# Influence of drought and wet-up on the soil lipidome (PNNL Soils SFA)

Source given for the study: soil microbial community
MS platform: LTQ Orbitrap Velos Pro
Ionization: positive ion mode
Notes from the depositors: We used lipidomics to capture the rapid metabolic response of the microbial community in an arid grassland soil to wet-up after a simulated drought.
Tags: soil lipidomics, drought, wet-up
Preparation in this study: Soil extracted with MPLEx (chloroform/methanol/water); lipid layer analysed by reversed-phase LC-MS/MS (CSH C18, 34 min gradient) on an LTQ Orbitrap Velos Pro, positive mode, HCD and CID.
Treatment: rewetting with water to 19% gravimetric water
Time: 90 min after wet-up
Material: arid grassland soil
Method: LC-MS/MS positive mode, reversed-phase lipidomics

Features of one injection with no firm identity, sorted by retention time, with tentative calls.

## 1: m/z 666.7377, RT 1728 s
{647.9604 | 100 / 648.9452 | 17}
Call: Reads as inorganic or metal-containing ion. A better scan would help confirm this.

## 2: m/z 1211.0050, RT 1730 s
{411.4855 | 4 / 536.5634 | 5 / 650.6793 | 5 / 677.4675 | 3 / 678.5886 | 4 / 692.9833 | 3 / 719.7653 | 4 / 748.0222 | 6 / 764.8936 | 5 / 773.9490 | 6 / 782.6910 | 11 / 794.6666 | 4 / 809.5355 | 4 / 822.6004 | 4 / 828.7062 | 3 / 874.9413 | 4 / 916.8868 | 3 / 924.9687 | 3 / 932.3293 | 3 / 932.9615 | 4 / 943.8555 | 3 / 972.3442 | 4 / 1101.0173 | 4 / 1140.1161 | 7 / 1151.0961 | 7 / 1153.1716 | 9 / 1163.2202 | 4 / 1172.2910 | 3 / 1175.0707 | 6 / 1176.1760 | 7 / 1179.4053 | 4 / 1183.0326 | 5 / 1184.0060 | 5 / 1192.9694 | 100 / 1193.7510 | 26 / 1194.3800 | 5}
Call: Tentatively the lipid PA 72:8 (C75H133O8P, [M+NH4]+).
Peak assignments: 719.7653 C49H99O2+; 794.6666 C51H88NO5+; 822.6004 C47H85NO8P+; 1192.9694 C75H133O8P+•

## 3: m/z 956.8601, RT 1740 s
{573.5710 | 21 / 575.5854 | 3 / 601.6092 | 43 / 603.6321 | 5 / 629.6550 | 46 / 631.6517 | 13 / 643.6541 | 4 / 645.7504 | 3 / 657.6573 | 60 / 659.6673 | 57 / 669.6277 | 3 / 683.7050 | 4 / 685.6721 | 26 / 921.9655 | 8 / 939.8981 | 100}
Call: Ion formula probably C61H114NO6+.

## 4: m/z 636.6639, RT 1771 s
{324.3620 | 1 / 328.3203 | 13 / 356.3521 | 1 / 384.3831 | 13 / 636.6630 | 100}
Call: Ion formula probably C42H86NO2+.
Peak assignments: 324.3620 C22H46N+; 328.3203 C20H42NO2+; 356.3521 C22H46NO2+; 384.3831 C24H50NO2+; 636.6630 C42H86NO2+ (precursor)

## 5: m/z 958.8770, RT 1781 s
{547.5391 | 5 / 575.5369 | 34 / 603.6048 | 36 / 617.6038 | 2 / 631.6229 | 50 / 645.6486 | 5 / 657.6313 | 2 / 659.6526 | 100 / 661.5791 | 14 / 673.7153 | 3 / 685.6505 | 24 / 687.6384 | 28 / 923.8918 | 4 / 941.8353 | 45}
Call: Ion formula probably C61H116NO6+. Likely class: Glycerolipids.
Peak assignments: 575.5369 C38H71O3+; 603.6048 C41H79O2+; 685.6505 C46H85O3+

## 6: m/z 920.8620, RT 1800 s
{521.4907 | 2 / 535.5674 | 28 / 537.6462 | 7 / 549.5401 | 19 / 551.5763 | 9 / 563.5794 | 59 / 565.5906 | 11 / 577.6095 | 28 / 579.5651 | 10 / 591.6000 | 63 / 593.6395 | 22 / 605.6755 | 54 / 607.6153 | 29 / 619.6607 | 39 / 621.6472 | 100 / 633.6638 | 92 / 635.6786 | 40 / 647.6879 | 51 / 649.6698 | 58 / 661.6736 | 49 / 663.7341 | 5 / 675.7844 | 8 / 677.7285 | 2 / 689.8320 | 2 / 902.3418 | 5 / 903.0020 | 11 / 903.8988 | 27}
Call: Ion formula probably C58H114NO6+.

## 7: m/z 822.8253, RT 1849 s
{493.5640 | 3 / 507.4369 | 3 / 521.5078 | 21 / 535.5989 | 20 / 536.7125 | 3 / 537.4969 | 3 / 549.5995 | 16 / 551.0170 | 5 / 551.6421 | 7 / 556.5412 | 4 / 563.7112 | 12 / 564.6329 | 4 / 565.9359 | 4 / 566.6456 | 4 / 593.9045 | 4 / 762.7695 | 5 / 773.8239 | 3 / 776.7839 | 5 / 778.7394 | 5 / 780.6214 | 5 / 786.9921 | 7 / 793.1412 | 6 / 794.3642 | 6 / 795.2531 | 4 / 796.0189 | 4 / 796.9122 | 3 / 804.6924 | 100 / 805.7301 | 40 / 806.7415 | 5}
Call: Ion formula probably C53H108NO4+. A better scan would help confirm this.

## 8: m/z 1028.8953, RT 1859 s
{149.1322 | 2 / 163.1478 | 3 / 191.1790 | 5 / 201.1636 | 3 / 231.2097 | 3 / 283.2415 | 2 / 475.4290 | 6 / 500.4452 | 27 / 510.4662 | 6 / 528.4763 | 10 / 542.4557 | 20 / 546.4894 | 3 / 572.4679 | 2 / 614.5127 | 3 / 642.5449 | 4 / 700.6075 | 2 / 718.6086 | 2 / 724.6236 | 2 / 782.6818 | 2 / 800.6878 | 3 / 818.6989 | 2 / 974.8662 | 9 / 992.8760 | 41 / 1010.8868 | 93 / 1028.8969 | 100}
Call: Losses from the precursor: H2O to 1010.8868, 2 H2O to 992.8760. Formula: undetermined. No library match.

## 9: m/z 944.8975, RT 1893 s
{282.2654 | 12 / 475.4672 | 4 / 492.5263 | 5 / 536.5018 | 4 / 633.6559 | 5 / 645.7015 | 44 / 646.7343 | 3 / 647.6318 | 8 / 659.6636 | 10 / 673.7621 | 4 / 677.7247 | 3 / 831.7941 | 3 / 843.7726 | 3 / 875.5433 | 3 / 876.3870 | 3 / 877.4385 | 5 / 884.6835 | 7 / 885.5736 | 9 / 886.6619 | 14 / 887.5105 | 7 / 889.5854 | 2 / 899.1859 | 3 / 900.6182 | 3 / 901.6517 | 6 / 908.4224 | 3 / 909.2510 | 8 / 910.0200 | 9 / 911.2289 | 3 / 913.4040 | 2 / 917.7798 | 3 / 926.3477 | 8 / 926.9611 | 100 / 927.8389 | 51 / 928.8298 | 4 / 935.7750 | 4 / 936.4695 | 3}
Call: Ion formula probably C61H118NO5+. A better scan would help confirm this.

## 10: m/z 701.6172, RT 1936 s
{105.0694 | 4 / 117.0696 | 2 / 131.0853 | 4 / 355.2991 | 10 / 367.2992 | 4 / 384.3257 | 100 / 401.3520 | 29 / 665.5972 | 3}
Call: [M+H]+ of C44H80N2O4; a weak lead is CCCCCCC(O)CCCCCCCCCCC(=O)NCc1cccc(CNC(=O)CCCCCCCCCCC(O)CCCCCC)c1 or something close to it. Likely class: Fatty Acyls.
Peak assignments: 355.2991 C25H39O+; 384.3257 C26H42NO+; 401.3520 C26H45N2O+
Chance of each structure for C44H80N2O4 [M+H]+: CCCCCCC(O)CCCCCCCCCCC(=O)NCc1cccc(CNC(=O)CCCCCCCCCCC(O)CCCCCC)c1 (53%); something else (47%)

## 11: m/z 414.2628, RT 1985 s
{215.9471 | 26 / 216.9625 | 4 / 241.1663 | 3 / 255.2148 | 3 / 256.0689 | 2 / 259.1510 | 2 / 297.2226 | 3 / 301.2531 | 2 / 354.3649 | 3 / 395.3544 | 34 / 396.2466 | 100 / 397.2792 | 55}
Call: Ion formula probably C25H36NO4+.

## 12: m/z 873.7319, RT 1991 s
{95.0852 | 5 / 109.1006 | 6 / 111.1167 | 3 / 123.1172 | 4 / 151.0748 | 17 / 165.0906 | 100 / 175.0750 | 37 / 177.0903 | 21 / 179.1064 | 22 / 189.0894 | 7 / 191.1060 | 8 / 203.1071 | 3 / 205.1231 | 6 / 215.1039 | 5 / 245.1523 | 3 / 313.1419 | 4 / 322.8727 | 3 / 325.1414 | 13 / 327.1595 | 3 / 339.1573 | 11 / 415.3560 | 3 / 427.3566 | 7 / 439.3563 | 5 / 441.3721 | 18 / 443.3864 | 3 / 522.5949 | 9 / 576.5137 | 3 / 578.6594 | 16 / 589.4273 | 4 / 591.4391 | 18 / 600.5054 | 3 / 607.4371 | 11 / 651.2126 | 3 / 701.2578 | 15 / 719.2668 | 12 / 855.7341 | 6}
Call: Small ions: 109.1006 C8H13+, 95.0852 C7H11+. Formula: undetermined. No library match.

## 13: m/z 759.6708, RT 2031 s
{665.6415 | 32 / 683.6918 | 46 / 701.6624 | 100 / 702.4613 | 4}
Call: Tentative formulas, best first: C45H91O8+ (score 0.29, explains 84%). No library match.
